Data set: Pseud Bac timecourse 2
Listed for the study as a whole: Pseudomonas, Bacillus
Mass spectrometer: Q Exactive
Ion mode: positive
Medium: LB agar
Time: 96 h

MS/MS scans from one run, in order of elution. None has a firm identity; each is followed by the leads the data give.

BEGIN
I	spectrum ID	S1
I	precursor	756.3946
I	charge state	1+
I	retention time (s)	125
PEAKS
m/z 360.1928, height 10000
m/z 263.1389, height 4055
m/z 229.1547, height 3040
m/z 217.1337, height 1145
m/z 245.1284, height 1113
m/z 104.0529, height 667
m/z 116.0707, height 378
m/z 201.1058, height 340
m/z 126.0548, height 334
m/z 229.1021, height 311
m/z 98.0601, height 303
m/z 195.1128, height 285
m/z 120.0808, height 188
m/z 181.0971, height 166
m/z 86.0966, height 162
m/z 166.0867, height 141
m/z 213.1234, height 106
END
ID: Ion formula probably C37H54N7O10+. This scan alone may not settle the call. Confidence 0.84.
Peak formulas, by exact mass: 263.1389 C14H19N2O3+ | 245.1284 C14H17N2O2+ | 229.1547 C11H21N2O3+ | 217.1337 C13H17N2O+

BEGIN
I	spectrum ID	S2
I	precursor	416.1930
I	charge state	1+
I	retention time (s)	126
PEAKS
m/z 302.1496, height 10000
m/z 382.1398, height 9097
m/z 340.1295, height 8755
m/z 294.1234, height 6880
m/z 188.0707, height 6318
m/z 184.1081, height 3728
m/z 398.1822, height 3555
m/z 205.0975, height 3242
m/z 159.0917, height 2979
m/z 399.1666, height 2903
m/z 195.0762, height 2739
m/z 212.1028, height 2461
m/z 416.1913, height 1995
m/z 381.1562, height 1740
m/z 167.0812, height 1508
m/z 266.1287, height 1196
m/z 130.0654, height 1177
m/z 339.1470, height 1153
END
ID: Likely NC(=O)CC(N)C(=O)N1CCCC1C(=O)NC(Cc1c[nH]c2ccccc12)C(=O)O or a close isomer (C20H25N5O5, [M+H]+). Confidence 0.75.
Candidates for C20H25N5O5 [M+H]+, with the chance of each: NC(=O)CC(N)C(=O)N1CCCC1C(=O)NC(Cc1c[nH]c2ccccc12)C(=O)O: 0.75 | other: 0.25
Peak formulas, by exact mass: 416.1913 C20H26N5O5+ precursor | 399.1666 C20H23N4O5+ (NH3 lost) | 398.1822 C20H24N5O4+ (H2O lost) | 381.1562 C20H21N4O4+ (H2O + NH3 lost) | 340.1295 C18H18N3O4+ (C2H8N2O lost) | 302.1496 C16H20N3O3+ | 294.1234 C17H16N3O2+ | 266.1287 C16H16N3O+ | 212.1028 C9H14N3O3+ | 205.0975 C11H13N2O2+ | 195.0762 C9H11N2O3+ | 188.0707 C11H10NO2+ | 184.1081 C8H14N3O2+ | 167.0812 C8H11N2O2+ | 159.0917 C10H11N2+ | 130.0654 C9H8N+

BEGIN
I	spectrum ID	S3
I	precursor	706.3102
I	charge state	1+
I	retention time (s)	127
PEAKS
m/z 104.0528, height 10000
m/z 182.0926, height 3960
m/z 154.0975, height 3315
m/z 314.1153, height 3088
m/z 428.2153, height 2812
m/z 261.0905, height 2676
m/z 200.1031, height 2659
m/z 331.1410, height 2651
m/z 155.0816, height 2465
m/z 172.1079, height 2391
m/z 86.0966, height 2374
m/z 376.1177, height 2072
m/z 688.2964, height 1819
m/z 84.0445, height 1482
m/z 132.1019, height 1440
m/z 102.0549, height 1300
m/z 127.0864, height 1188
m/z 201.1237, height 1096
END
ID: Likely formula C28H47N7O12S ([M+H]+, ion C28H48N7O12S+). Confidence 0.77.
Peak formulas, by exact mass: 688.2964 C28H46N7O11S+ (H2O lost) | 314.1153 C17H12N7+ | 201.1237 C9H17N2O3+ | 200.1031 C8H14N3O3+ | 182.0926 C8H12N3O2+ | 172.1079 C7H14N3O2+ | 155.0816 C7H11N2O2+ | 154.0975 C7H12N3O+ | 132.1019 C6H14NO2+ | 127.0864 C6H11N2O+ | 104.0528 C4H10NS+ | 102.0549 C4H8NO2+ | 86.0966 C5H12N+ | 84.0445 C4H6NO+

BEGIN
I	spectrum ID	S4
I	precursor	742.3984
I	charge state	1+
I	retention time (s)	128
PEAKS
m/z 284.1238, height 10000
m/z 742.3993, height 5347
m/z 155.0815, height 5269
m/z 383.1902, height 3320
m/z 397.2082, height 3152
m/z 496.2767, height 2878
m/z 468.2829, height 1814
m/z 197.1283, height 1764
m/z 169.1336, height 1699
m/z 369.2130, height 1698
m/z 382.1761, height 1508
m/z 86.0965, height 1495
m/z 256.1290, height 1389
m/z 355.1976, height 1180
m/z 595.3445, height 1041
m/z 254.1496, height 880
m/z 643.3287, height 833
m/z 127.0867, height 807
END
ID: Tentatively CCC(C)C(NC(=O)C(CCC(=O)O)NC(=O)CNC(=O)C1CCCN1C(=O)C(N)C(C)C)C(=O)NC(C(=O)NC(CCC(=O)O)C(=O)O)C(C)C or a related isomer (C33H55N7O12, [M+H]+). Confidence 0.55.
Candidates for C33H55N7O12 [M+H]+, with the chance of each: CCC(C)C(NC(=O)C(CCC(=O)O)NC(=O)CNC(=O)C1CCCN1C(=O)C(N)C(C)C)C(=O)NC(C(=O)NC(CCC(=O)O)C(=O)O)C(C)C: 0.55 | CC(C)CC(NC(=O)C(CCC(=O)O)NC(=O)CNC(=O)C1CCCN1C(=O)C(N)C(C)C)C(=O)NC(C(=O)NC(CCC(=O)O)C(=O)O)C(C)C (in silico): 0.03 | other: 0.42
Peak formulas, by exact mass: 742.3993 C33H56N7O12+ precursor | 643.3287 C28H47N6O11+ (C5H9NO lost) | 284.1238 C12H18N3O5+ | 256.1290 C11H18N3O4+ | 254.1496 C12H20N3O3+ | 197.1283 C10H17N2O2+ | 169.1336 C9H17N2O+ | 155.0815 C7H11N2O2+ | 127.0867 C6H11N2O+ | 86.0965 C5H12N+

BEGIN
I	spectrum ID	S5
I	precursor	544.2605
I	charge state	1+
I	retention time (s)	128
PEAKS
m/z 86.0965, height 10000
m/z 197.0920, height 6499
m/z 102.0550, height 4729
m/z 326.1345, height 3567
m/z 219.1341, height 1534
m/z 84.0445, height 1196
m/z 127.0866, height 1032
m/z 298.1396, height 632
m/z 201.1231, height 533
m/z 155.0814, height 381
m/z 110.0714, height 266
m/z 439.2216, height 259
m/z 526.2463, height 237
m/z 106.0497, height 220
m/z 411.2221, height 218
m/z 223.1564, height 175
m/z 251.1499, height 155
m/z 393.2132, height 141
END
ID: Likely formula C23H37N5O10 ([M+H]+, ion C23H38N5O10+). Confidence 0.71.
Peak formulas, by exact mass: 326.1345 C14H20N3O6+ | 298.1396 C13H20N3O5+ | 219.1341 C9H19N2O4+ | 201.1231 C9H17N2O3+ | 197.0920 C9H13N2O3+ | 127.0866 C6H11N2O+ | 102.0550 C4H8NO2+ | 86.0965 C5H12N+ | 84.0445 C4H6NO+

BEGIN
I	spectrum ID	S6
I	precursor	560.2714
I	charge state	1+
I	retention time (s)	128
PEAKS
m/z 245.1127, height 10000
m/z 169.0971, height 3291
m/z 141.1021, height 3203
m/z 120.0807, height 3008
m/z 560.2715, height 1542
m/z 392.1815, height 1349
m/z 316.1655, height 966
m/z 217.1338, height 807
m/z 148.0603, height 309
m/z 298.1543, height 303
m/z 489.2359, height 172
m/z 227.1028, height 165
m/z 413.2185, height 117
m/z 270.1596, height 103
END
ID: Likely CC(N)C(=O)N1CCCC1C(=O)NC(Cc1ccccc1)C(=O)N1CCCC1C(=O)NC(CCC(=O)O)C(=O)O or a close isomer (C27H37N5O8, [M+H]+). Confidence 0.77.
Candidates for C27H37N5O8 [M+H]+, with the chance of each: CC(N)C(=O)N1CCCC1C(=O)NC(Cc1ccccc1)C(=O)N1CCCC1C(=O)NC(CCC(=O)O)C(=O)O: 0.77 | other: 0.23
Peak formulas, by exact mass: 560.2715 C27H38N5O8+ precursor | 392.1815 C19H26N3O6+ | 316.1655 C17H22N3O3+ | 245.1127 C10H17N2O5+ | 217.1338 C13H17N2O+ | 169.0971 C8H13N2O2+ | 141.1021 C7H13N2O+ | 120.0807 C8H10N+

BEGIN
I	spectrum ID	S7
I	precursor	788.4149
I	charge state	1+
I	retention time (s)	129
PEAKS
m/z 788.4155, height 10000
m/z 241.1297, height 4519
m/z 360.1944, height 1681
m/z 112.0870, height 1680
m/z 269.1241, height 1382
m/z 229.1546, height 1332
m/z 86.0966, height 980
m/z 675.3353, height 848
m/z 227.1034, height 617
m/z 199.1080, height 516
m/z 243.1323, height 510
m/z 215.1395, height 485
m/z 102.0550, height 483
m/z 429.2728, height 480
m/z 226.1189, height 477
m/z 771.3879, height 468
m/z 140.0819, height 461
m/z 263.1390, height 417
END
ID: Ion formula probably C33H58N9O13+. Confidence 0.68.
Peak formulas, by exact mass: 788.4155 C33H58N9O13+ precursor | 771.3879 C33H55N8O13+ (NH3 lost) | 675.3353 C32H47N6O10+ | 429.2728 C21H33N8O2+ | 263.1390 C14H19N2O3+ | 241.1297 C10H17N4O3+ | 229.1546 C11H21N2O3+ | 226.1189 C10H16N3O3+ | 215.1395 C10H19N2O3+ | 199.1080 C9H15N2O3+ | 140.0819 C6H10N3O+ | 112.0870 C5H10N3+ | 102.0550 C4H8NO2+ | 86.0966 C5H12N+

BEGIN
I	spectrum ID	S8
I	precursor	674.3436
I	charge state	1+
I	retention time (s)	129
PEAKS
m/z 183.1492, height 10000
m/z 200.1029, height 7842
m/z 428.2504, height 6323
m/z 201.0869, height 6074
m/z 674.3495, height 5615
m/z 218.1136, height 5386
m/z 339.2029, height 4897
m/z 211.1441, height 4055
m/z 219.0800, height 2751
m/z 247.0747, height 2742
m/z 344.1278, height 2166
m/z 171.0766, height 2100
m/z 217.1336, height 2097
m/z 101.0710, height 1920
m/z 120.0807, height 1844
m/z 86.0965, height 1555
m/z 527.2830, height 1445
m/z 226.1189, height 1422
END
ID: Small ions: 171.0766 C7H11N2O3+, 120.0807 C8H10N+, 101.0710 C4H9N2O+, 86.0965 C5H12N+. Commonly read as 120.0807 (phenylalanine immonium), 86.0965 (leucine or isoleucine immonium), though other structures fit.

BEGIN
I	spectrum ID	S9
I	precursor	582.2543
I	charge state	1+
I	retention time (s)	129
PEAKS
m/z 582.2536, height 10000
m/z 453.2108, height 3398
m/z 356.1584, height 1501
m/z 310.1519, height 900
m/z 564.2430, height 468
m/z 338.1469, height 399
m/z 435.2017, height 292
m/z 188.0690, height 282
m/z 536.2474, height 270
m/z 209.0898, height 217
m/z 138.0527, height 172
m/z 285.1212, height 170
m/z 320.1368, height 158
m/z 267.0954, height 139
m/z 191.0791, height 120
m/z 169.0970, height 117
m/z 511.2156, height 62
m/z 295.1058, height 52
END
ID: Likely CC(N)C(=O)N1CCCC1C(=O)NC(Cc1ccccc1)C(=O)N1CCCC1C(=O)NC(CCC(=O)O)C(=O)O or a close isomer (C27H37N5O8, [M+Na]+). Confidence 0.74.
Candidates for C27H37N5O8 [M+Na]+, with the chance of each: CC(N)C(=O)N1CCCC1C(=O)NC(Cc1ccccc1)C(=O)N1CCCC1C(=O)NC(CCC(=O)O)C(=O)O: 0.74 | other: 0.26
Peak formulas, by exact mass: 582.2536 C27H37N5NaO8+ precursor | 564.2430 C27H35N5NaO7+ (H2O lost) | 536.2474 C26H35N5NaO6+ (CH2O2 lost) | 453.2108 C22H30N4NaO5+ | 356.1584 C17H23N3NaO4+ | 320.1368 C17H19N3NaO2+ | 285.1212 C14H18N2NaO3+ | 267.0954 C10H16N2NaO5+ | 209.0898 C8H14N2NaO3+ | 188.0690 C9H11NNaO2+ | 138.0527 C5H9NNaO2+

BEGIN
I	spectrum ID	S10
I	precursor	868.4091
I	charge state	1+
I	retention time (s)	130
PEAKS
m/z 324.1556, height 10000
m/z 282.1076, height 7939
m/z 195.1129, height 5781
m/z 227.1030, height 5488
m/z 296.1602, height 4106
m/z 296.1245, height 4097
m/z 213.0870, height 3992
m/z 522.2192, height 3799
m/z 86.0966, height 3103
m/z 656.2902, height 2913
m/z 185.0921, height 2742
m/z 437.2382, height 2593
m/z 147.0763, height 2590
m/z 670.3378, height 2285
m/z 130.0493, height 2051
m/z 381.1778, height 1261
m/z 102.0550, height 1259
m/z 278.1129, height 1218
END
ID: Likely formula C37H57N9O15 ([M+H]+, ion C37H58N9O15+). Confidence 0.76.
Peak formulas, by exact mass: 296.1602 C14H22N3O4+ | 282.1076 C12H16N3O5+ | 278.1129 C13H16N3O4+ | 227.1030 C10H15N2O4+ | 213.0870 C9H13N2O4+ | 195.1129 C10H15N2O2+ | 185.0921 C8H13N2O3+ | 147.0763 C5H11N2O3+ | 130.0493 C5H8NO3+ | 102.0550 C4H8NO2+ | 86.0966 C5H12N+

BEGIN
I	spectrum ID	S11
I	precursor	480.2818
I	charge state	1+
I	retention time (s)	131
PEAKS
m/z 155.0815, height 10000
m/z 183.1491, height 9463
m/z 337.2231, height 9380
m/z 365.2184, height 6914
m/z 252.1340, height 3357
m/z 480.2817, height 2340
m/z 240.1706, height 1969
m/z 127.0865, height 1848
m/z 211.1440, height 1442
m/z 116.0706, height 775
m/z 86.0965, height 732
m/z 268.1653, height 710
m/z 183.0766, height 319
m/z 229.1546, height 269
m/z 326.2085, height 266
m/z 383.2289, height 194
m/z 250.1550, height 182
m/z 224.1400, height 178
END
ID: Tentatively CCC(C)C(NC(=O)C1CCCN1C(=O)CNC(=O)C1CCCN1)C(=O)N1CCCC1C(=O)O or a related isomer (C23H37N5O6, [M+H]+). Confidence 0.57.
Candidates for C23H37N5O6 [M+H]+, with the chance of each: CCC(C)C(NC(=O)C1CCCN1C(=O)CNC(=O)C1CCCN1)C(=O)N1CCCC1C(=O)O: 0.57 | CC(C)CC(NC(=O)C1CCCN1C(=O)CNC(=O)C1CCCN1)C(=O)N1CCCC1C(=O)O (in silico): 0.03 | other: 0.40
Peak formulas, by exact mass: 480.2817 C23H38N5O6+ precursor | 365.2184 C18H29N4O4+ | 337.2231 C17H29N4O3+ | 268.1653 C13H22N3O3+ | 252.1340 C12H18N3O3+ | 240.1706 C12H22N3O2+ | 211.1440 C11H19N2O2+ | 183.1491 C10H19N2O+ | 155.0815 C7H11N2O2+ | 127.0865 C6H11N2O+ | 116.0706 C5H10NO2+ | 86.0965 C5H12N+

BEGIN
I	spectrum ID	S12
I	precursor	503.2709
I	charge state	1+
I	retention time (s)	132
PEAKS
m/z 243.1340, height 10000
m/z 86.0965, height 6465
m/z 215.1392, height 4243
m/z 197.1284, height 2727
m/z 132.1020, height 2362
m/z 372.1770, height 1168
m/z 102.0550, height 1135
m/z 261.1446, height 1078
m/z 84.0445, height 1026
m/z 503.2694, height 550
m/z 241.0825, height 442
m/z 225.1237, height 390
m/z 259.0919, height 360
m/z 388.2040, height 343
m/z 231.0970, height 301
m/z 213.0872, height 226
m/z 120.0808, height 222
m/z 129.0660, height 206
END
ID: Tentatively CC(C)CC(N)C(=O)NC(CCC(=O)O)C(=O)NC(CCC(=O)O)C(=O)NC(CC(C)C)C(=O)O or a related isomer (C22H38N4O9, [M+H]+). Confidence 0.52.
Candidates for C22H38N4O9 [M+H]+, with the chance of each: CC(C)CC(N)C(=O)NC(CCC(=O)O)C(=O)NC(CCC(=O)O)C(=O)NC(CC(C)C)C(=O)O: 0.34 | other: 0.66
Peak formulas, by exact mass: 503.2694 C22H39N4O9+ precursor | 372.1770 C16H26N3O7+ | 261.1446 C11H21N2O5+ | 243.1340 C11H19N2O4+ | 241.0825 C10H13N2O5+ | 215.1392 C10H19N2O3+ | 197.1284 C10H17N2O2+ | 132.1020 C6H14NO2+ | 102.0550 C4H8NO2+ | 86.0965 C5H12N+ | 84.0445 C4H6NO+

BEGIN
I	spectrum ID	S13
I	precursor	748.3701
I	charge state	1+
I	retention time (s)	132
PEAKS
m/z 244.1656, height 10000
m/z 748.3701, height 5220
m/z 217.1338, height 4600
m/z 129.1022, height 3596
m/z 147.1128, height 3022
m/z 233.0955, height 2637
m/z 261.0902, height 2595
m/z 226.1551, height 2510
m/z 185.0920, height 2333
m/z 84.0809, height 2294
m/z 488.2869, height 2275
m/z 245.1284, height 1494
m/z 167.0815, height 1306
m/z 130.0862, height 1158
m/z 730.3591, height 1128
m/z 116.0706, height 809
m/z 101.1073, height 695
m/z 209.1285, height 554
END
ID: Likely CSCCC(NC(=O)C(N)CCC(=O)O)C(=O)N1CCCC1C(=O)NC(Cc1ccccc1)C(=O)N1CCCC1C(=O)NC(CCCCN)C(=O)O or a close isomer (C35H53N7O9S, [M+H]+). Class: Polypeptides. Confidence 0.78.
Candidates for C35H53N7O9S [M+H]+, with the chance of each: CSCCC(NC(=O)C(N)CCC(=O)O)C(=O)N1CCCC1C(=O)NC(Cc1ccccc1)C(=O)N1CCCC1C(=O)NC(CCCCN)C(=O)O: 0.78 | other: 0.22
Peak formulas, by exact mass: 748.3701 C35H54N7O9S+ precursor | 730.3591 C35H52N7O8S+ (H2O lost) | 245.1284 C14H17N2O2+ | 244.1656 C11H22N3O3+ | 226.1551 C11H20N3O2+ | 217.1338 C13H17N2O+ | 209.1285 C11H17N2O2+ | 185.0920 C8H13N2O3+ | 167.0815 C8H11N2O2+ | 147.1128 C6H15N2O2+ | 130.0862 C6H12NO2+ | 129.1022 C6H13N2O+ | 116.0706 C5H10NO2+ | 101.1073 C5H13N2+ | 84.0809 C5H10N+

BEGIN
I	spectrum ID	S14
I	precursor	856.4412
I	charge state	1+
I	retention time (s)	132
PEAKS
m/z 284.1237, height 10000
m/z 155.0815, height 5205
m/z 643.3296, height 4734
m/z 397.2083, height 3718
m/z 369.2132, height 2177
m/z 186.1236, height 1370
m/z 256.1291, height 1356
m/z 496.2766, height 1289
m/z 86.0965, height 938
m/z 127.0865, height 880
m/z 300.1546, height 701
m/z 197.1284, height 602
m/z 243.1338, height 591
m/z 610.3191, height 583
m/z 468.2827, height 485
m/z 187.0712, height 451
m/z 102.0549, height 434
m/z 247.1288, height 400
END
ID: Likely formula C37H61N9O14 ([M+H]+, ion C37H62N9O14+). Confidence 0.81.
Peak formulas, by exact mass: 643.3296 C28H47N6O11+ | 300.1546 C13H22N3O5+ | 284.1237 C12H18N3O5+ | 256.1291 C11H18N3O4+ | 243.1338 C11H19N2O4+ | 197.1284 C10H17N2O2+ | 187.0712 C7H11N2O4+ | 186.1236 C8H16N3O2+ | 155.0815 C7H11N2O2+ | 127.0865 C6H11N2O+ | 102.0549 C4H8NO2+ | 86.0965 C5H12N+

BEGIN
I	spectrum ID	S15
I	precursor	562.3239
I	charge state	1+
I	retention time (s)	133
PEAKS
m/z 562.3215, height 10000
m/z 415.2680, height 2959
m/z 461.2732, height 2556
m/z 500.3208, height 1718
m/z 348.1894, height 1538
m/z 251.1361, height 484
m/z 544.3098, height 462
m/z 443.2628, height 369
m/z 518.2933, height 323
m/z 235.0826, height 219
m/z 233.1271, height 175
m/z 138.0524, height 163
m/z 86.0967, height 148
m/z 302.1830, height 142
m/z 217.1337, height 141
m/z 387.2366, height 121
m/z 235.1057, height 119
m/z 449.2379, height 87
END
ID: Tentatively CCC(C)C(N)C(=O)N1CCCC1C(=O)N1CCCC1C(=O)NC(CC(C)C)C(=O)NC(C(=O)O)C(C)O or a related isomer (C26H45N5O7, [M+Na]+). Confidence 0.52.
Candidates for C26H45N5O7 [M+Na]+, with the chance of each: CCC(C)C(N)C(=O)N1CCCC1C(=O)N1CCCC1C(=O)NC(CC(C)C)C(=O)NC(C(=O)O)C(C)O: 0.26 | CCC(C)C(N)C(=O)N1CCCC1C(=O)N1CCCC1C(=O)NC(C(=O)NC(C(=O)O)C(C)O)C(C)CC (in silico): 0.05 | CC(C)CC(N)C(=O)N1CCCC1C(=O)N1CCCC1C(=O)NC(CC(C)C)C(=O)NC(C(=O)O)C(C)O (in silico): 0.03 | CCC(C)C(NC(=O)C1CCCN1C(=O)C1CCCN1C(=O)C(N)CC(C)C)C(=O)NC(C(=O)O)C(C)O (in silico): 0.03 | other: 0.63
Peak formulas, by exact mass: 562.3215 C26H45N5NaO7+ precursor | 544.3098 C26H43N5NaO6+ (H2O lost) | 518.2933 C24H41N5NaO6+ (C2H4O lost) | 500.3208 C25H43N5NaO4+ (CH2O3 lost) | 461.2732 C22H38N4NaO5+ | 443.2628 C22H36N4NaO4+ | 348.1894 C16H27N3NaO4+ | 235.1057 C10H16N2NaO3+ | 235.0826 C10H11N4O3+ | 217.1337 C13H17N2O+ | 138.0524 C5H9NNaO2+ | 86.0967 C5H12N+

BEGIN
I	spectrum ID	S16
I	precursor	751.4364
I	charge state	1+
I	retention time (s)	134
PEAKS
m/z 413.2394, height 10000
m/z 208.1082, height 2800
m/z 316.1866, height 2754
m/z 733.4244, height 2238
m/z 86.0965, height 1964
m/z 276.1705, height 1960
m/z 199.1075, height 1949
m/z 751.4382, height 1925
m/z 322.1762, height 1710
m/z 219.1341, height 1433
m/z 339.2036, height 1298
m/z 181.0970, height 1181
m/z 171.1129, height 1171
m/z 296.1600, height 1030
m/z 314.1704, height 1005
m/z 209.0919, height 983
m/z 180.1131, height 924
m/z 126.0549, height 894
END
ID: Neutral losses: H2O to 733.4244. Small ions: 171.1129 C8H15N2O2+, 126.0549 C6H8NO2+, 86.0965 C5H12N+. Commonly read as 86.0965 (leucine or isoleucine immonium), though other structures fit.

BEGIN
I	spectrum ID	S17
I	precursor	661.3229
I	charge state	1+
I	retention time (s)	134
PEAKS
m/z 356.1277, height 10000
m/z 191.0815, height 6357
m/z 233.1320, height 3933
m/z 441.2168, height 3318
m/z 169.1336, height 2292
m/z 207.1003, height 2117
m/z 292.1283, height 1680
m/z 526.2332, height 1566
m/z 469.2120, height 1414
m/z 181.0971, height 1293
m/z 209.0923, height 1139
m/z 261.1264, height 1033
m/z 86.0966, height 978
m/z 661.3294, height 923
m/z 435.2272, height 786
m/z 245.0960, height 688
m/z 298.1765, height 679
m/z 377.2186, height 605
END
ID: Tentative formulas, best first: C36H45N4O8+ 0.23. Small ions: 169.1336 C9H17N2O+, 86.0966 C5H12N+.

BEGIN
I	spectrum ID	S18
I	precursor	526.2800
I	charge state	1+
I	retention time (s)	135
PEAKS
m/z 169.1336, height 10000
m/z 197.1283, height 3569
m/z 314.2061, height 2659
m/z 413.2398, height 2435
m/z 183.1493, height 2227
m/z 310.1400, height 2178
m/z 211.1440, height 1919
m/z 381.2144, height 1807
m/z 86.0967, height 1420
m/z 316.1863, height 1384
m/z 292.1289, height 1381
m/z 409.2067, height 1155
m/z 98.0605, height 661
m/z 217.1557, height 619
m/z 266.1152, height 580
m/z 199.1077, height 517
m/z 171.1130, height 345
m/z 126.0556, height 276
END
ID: Small ions: 169.1336 C9H17N2O+, 98.0605 C5H8NO+, 86.0967 C5H12N+.

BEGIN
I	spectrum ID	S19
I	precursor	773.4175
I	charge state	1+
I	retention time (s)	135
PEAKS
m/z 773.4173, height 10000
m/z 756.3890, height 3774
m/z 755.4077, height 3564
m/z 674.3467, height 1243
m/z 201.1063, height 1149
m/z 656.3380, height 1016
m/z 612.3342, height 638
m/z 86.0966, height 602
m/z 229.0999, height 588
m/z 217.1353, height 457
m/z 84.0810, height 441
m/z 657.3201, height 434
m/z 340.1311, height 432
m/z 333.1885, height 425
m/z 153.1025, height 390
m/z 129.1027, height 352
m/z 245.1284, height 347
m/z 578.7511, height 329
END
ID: Neutral losses: NH3 to 756.3890, H2O to 755.4077. Small ions: 153.1025 C8H13N2O+, 129.1027 C6H13N2O+, 86.0966 C5H12N+, 84.0810 C5H10N+. Commonly read as 86.0966 (leucine or isoleucine immonium), though other structures fit.

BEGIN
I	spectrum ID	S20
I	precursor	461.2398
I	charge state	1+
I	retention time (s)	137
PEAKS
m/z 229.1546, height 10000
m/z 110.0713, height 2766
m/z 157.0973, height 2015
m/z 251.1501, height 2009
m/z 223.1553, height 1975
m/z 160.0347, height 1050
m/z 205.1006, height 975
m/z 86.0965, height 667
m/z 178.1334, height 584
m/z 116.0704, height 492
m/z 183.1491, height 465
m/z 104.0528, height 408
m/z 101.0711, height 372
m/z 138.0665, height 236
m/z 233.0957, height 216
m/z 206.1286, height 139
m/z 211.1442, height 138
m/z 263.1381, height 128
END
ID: Tentative formulas, best first: C23H33N4O6+ 0.34. Small ions: 157.0973 C7H13N2O2+, 110.0713 C5H8N3+, 86.0965 C5H12N+. Commonly read as 110.0713 (histidine immonium), though other structures fit.

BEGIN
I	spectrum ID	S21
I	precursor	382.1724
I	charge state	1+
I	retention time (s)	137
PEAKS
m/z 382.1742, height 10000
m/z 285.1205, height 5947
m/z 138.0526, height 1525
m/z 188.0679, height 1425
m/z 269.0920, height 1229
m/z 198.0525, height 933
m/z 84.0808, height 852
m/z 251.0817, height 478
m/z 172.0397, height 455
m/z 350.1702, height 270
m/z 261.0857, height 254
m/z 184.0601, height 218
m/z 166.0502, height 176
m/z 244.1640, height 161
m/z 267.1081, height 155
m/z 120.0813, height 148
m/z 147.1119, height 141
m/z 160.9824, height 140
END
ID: Ion formula probably C16H24N5O6+. Possibly formed in the source. Confidence 0.67.
Peak formulas, by exact mass: 382.1742 C16H24N5O6+ precursor | 269.0920 C15H13N2O3+ | 251.0817 C15H11N2O2+ | 198.0525 C9H10O5+• | 172.0397 C10H6NO2+ | 84.0808 C5H10N+

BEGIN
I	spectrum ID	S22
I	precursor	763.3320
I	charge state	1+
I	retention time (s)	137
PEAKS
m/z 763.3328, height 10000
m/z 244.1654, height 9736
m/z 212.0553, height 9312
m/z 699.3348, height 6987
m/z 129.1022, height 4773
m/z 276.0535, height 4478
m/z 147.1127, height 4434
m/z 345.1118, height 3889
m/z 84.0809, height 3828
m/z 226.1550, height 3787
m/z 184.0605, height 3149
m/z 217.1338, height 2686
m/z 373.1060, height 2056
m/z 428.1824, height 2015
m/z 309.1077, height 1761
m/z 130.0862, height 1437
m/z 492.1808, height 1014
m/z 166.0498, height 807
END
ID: Ion formula probably C35H51N6O11S+. Confidence 0.67.
Peak formulas, by exact mass: 763.3328 C35H51N6O11S+ precursor | 699.3348 C34H47N6O10+ (CH4OS lost) | 492.1808 C23H30N3O7S+ | 309.1077 C14H17N2O6+ | 276.0535 C10H14NO6S+ | 244.1654 C11H22N3O3+ | 226.1550 C11H20N3O2+ | 217.1338 C13H17N2O+ | 212.0553 C9H10NO5+ | 184.0605 C8H10NO4+ | 166.0498 C8H8NO3+ | 147.1127 C6H15N2O2+ | 130.0862 C6H12NO2+ | 129.1022 C6H13N2O+ | 84.0809 C5H10N+

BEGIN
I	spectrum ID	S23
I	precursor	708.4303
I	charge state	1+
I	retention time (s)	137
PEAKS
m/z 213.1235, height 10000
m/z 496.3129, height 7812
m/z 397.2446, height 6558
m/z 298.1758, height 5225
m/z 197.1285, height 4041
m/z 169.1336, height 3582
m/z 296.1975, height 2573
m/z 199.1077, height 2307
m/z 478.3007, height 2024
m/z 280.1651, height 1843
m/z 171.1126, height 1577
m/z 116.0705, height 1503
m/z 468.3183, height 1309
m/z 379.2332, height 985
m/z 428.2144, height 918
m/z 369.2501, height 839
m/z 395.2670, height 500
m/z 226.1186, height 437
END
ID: Likely CC(C)C(NC(=O)C(NC(=O)C1CCCN1C(=O)C(N)C(C)O)C(C)C)C(=O)NC(C(=O)N1CCCC1C(=O)N1CCCC1C(=O)O)C(C)C or a close isomer (C34H57N7O9, [M+H]+). Class: Polypeptides. Confidence 0.78.
Candidates for C34H57N7O9 [M+H]+, with the chance of each: CC(C)C(NC(=O)C(NC(=O)C1CCCN1C(=O)C(N)C(C)O)C(C)C)C(=O)NC(C(=O)N1CCCC1C(=O)N1CCCC1C(=O)O)C(C)C: 0.78 | other: 0.22
Peak formulas, by exact mass: 496.3129 C24H42N5O6+ | 428.2144 C18H30N5O7+ | 369.2501 C18H33N4O4+ | 298.1758 C14H24N3O4+ | 296.1975 C15H26N3O3+ | 280.1651 C14H22N3O3+ | 226.1186 C10H16N3O3+ | 213.1235 C10H17N2O3+ | 199.1077 C9H15N2O3+ | 197.1285 C10H17N2O2+ | 171.1126 C8H15N2O2+ | 169.1336 C9H17N2O+ | 116.0705 C5H10NO2+

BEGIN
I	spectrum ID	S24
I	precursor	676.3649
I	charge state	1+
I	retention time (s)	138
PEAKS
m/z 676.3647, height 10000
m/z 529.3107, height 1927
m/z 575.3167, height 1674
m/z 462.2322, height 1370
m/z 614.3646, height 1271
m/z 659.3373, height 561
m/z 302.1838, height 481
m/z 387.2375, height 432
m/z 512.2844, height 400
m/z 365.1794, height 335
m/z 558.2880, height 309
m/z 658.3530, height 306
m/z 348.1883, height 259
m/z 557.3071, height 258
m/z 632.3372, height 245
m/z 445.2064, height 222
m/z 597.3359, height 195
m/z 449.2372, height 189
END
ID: Tentatively CCC(C)C(NC(=O)C(N)CC(N)=O)C(=O)N1CCCC1C(=O)N1CCCC1C(=O)NC(CC(C)C)C(=O)NC(C(=O)O)C(C)O or a related isomer (C30H51N7O9, [M+Na]+). Confidence 0.53.
Candidates for C30H51N7O9 [M+Na]+, with the chance of each: CCC(C)C(NC(=O)C(N)CC(N)=O)C(=O)N1CCCC1C(=O)N1CCCC1C(=O)NC(CC(C)C)C(=O)NC(C(=O)O)C(C)O: 0.53 | CC(C)CC(NC(=O)C1CCCN1C(=O)C1CCCN1C(=O)C(CC(C)C)NC(=O)C(N)CC(N)=O)C(=O)NC(C(=O)O)C(C)O: 0.07 | other: 0.40
Peak formulas, by exact mass: 676.3647 C30H51N7NaO9+ precursor | 659.3373 C30H48N6NaO9+ (NH3 lost) | 658.3530 C30H49N7NaO8+ (H2O lost) | 632.3372 C28H47N7NaO8+ (C2H4O lost) | 614.3646 C29H49N7NaO6+ (CH2O3 lost) | 597.3359 C29H46N6NaO6+ (CH5NO3 lost) | 302.1838 C15H25N3NaO2+

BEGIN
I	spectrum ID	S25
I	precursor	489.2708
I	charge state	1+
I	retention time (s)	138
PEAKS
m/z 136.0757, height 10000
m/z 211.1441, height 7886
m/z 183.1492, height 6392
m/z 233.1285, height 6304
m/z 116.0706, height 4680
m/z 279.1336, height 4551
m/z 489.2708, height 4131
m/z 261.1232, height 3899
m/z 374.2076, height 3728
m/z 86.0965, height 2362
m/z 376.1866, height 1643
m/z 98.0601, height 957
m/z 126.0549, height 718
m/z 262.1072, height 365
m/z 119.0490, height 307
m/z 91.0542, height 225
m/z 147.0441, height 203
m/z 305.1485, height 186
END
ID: Tentatively CC(C)CC(N)C(=O)N1CCCC1C(=O)NC(Cc1ccc(O)cc1)C(=O)N1CCCC1C(=O)O or a related isomer (C25H36N4O6, [M+H]+). Confidence 0.52.
Peak formulas, by exact mass: 489.2708 C25H37N4O6+ precursor | 376.1866 C19H26N3O5+ | 374.2076 C20H28N3O4+ | 279.1336 C14H19N2O4+ | 261.1232 C14H17N2O3+ | 233.1285 C13H17N2O2+ | 211.1441 C11H19N2O2+ | 183.1492 C10H19N2O+ | 136.0757 C8H10NO+ | 126.0549 C6H8NO2+ | 116.0706 C5H10NO2+ | 98.0601 C5H8NO+ | 86.0965 C5H12N+
